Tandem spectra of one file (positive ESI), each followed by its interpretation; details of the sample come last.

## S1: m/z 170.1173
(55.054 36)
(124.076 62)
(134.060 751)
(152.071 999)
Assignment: Tentative composition C9H16NO2+. A better scan would help confirm this. Much of the strong signal is not assigned to this ion. The spectrum may be mixed. Retention 2.4 min. Energy setting: 50.

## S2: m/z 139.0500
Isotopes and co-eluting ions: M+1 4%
(71.064 98)
(90.063 101)
(92.110 278)
(93.045 262) <C5H5N2+>
(121.039 999) <C6H5N2O+>
(139.050 804) <C6H7N2O2+ (precursor)>
Assignment: C6H7N2O2+; most likely C6H6N2O2 as [M+H]+. No structure assigned. Retention 2.4 min. Energy setting: 50.
Possible structures for C6H6N2O2 [M+H]+ (probability): 43% Urocanic acid, O=C(O)C=Cc1cnc[nH]1 | 4% 2-aminonicotinic acid, Nc1ncccc1C(=O)O | 3% 4-aminonicotinic acid, Nc1ccncc1C(=O)O | 50% none of these

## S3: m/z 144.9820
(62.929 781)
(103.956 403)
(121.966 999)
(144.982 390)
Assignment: Likely inorganic or metal-containing ion. A better scan would help confirm this. Retention 2.4 min. Energy setting: 50.

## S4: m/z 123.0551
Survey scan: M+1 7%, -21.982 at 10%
(47.994 30)
(48.036 27)
(80.050 180) <C5H6N+>
(80.055 32)
(123.055 999) <C6H7N2O+ (precursor)>
Assignment: C6H7N2O+; most likely C6H6N2O as [M+H]+. No structure assigned. Retention 2.4 min. Energy setting: 50.
Possible structures for C6H6N2O [M+H]+ (probability): 43% Nicotinamide, NC(=O)c1cccnc1 | 8% Isonicotinamide, NC(=O)c1ccncc1 | 4% 4H-pyrrolo[1,2-e][1,2,5]oxadiazine, C1=NOc2cccn2C1 | 45% none of these

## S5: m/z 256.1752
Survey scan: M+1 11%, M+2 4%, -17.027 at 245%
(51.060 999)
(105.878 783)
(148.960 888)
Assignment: Ion formula C10H26NO6+; adduct and structure open. Another ion of the same compound would help confirm this. Much of the strong signal is not assigned to this ion. Retention 2.4 min. Energy setting: 50.

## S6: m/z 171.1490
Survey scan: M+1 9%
(46.065 794) <C2H8N+>
(55.043 136)
(55.054 232) <C4H7+>
(57.070 152) <C4H9+>
(69.062 138)
(72.044 553) <C3H6NO+>
(89.071 469) <C3H9N2O+>
(95.013 151)
(135.064 611)
(153.074 999)
Assignment: Ion formula C9H19N2O+; adduct and structure open. Retention 2.4 min. Energy setting: 50.

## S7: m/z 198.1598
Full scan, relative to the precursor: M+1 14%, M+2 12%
(100.076 999) <C5H10NO+>
(146.063 287)
(159.064 229)
(198.161 420) <C10H20N3O+ (precursor)>
Assignment: Tentative composition C10H20N3O+. Retention 2.4 min. Energy setting: 50.
Possible structures for C10H21N3O2 [M+H-H2O]+ (probability): 10% Diethylcarbamazine N-oxide, CCN(CC)C(=O)N1CC[N+](C)([O-])CC1 | 90% none of these

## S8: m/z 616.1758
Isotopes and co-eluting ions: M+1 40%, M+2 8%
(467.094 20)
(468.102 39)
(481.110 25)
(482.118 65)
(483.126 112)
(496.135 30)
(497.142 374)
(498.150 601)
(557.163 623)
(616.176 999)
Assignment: Formula candidates: C28H30N3O13+ 0.21. Retention 2.4 min. Energy setting: 50.

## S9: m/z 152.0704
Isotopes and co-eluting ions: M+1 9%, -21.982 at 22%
(69.080 101)
(79.054 109) <C6H7+>
(96.854 95)
(124.075 107) <C7H10NO+>
(134.060 999) <C8H8NO+>
(152.070 434) <C8H10NO2+ (precursor)>
Assignment: Ion formula C8H10NO2+; adduct and structure open. Retention 2.4 min. Energy setting: 50.
Possible structures for C8H11NO3 [M+H-H2O]+ (probability): 30% pyridoxine, Cc1ncc(CO)c(CO)c1O | 70% none of these

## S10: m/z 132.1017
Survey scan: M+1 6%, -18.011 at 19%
(42.044 69)
(44.049 112) <C2H6N+>
(78.004 67)
(86.096 999) <C5H12N+>
Assignment: C6H14NO2+; most likely C6H13NO2 as [M+H]+. No structure assigned. Likely class: Carboxylic acids and derivatives. Retention 2.4 min. Energy setting: 50.
Possible structures for C6H13NO2 [M+H]+ (probability): 34% Leucine, CC(C)CC(N)C(=O)O | 66% none of these

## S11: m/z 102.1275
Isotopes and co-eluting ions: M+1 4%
(40.015 65)
(46.065 58) <C2H8N+>
(58.065 72) <C3H8N+>
(74.097 143) <C4H12N+>
(102.128 999) <C6H16N+ (precursor)>
Assignment: C6H16N+; most likely C6H15N as [M+H]+. No structure assigned. Retention 2.4 min. Energy setting: 50.
Possible structures for C6H15N [M+H]+ (probability): 41% Triethylamine, CCN(CC)CC | 21% hexylamine, CCCCCCN | 4% methanidyl(pentan-2-yl)azanium, [CH2-][NH2+]C(C)CCC | 34% none of these

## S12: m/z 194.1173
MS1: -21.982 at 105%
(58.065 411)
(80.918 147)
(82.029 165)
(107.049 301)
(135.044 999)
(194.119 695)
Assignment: Neutral losses: C3H9N to 135.044. Low-mass fragments fit 107.049 C7H7O+, 82.029 C4H4NO+, 58.065 C3H8N+. Retention 2.4 min. Energy setting: 50.

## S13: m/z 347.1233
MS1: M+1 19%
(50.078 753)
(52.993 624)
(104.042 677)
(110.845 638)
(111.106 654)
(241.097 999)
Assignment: Tentative composition C17H19N2O6+. Much of the strong signal is not assigned to this ion. Retention 2.4 min. Energy setting: 50.

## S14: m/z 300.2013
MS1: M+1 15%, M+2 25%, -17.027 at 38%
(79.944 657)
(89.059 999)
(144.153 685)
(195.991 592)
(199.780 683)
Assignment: Tentative composition C12H30NO7+. Another ion of the same compound would help confirm this. Much of the strong signal is not assigned to this ion. Retention 2.4 min. Energy setting: 50.

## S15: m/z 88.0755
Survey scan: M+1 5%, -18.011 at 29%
(42.945 120)
(43.018 196) <C2H3O+>
(52.994 129)
(70.065 459) <C4H8N+>
(88.076 999) <C4H10NO+ (precursor)>
Assignment: C4H10NO+; most likely C4H9NO as [M+H]+. No structure assigned. Retention 2.4 min. Energy setting: 50.
Possible structures for C4H9NO [M+H]+ (probability): 32% 2-(1-Aziridinyl)ethanol, OCCN1CC1 | 5% 3-aminobut-3-en-2-ol, C=C(N)C(C)O | 4% (1-methylaziridin-2-yl)methanol, CN1CC1CO | 59% none of these

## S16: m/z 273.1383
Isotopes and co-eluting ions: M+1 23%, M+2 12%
(59.889 299)
(106.899 358)
(151.890 305)
(167.073 999) <C12H9N+•>
(180.081 826) <C13H10N+>
(196.178 312)
(273.138 457) <C19H17N2+ (precursor)>
Assignment: Ion formula C19H17N2+; adduct and structure open. A better scan would help confirm this. Retention 2.4 min. Energy setting: 50.
Possible structures for C19H16N2 [M+H]+ (probability): 7% 9-(2-pyridin-2-ylethyl)carbazole, c1ccc(CCn2c3ccccc3c3ccccc32)nc1 | 5% 9-(2-pyridin-4-ylethyl)carbazole, c1ccc2c(c1)c1ccccc1n2CCc1ccncc1 | 88% none of these

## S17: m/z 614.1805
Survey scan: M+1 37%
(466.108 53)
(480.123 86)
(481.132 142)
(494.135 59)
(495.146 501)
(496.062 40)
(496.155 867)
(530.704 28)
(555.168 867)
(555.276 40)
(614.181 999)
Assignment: Formula candidates: C37H28NO8+ 0.27. Retention 2.4 min. Energy setting: 50.

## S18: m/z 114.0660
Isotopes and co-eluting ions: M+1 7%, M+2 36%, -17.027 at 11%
(44.049 954) <C2H6N+>
(86.071 118) <C3H8N3+>
(114.067 999) <C4H8N3O+ (precursor)>
Assignment: [M+H]+ of C4H7N3O, probably Creatinine, CN1CC(=O)NC1=N. Retention 2.4 min. Energy setting: 50.
Possible structures for C4H7N3O [M+H]+ (probability): 85% Creatinine, CN1CC(=O)NC1=N | 15% none of these

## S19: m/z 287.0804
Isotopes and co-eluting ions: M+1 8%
(63.068 187)
(69.914 167)
(81.070 183) <C6H9+>
(97.005 437) <CH6O3P+>
(177.068 804) <C7H14O3P+>
(180.080 999)
Assignment: Tentative composition C9H21O6P2+. A better scan would help confirm this. Retention 2.4 min. Energy setting: 50.

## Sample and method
MS platform: Thermo Orbitrap Exploris 240
Run type: pooled QC
Run details: material: Red blood cells; chromatography: HILIC; Atlantis Premier BEH Z-HILIC (100 x 2.1mm, 1.7um)
Study: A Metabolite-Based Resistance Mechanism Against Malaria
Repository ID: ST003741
